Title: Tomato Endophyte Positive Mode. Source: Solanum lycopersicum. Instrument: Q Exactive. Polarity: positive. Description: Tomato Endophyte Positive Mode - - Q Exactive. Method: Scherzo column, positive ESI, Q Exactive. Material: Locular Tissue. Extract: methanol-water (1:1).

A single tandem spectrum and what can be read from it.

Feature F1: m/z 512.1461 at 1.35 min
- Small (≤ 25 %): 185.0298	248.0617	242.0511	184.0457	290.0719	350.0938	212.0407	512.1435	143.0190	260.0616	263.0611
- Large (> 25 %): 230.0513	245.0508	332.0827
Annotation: Losses from the precursor: C6H10O5 to 350.0938, C6H12O6 to 332.0827.
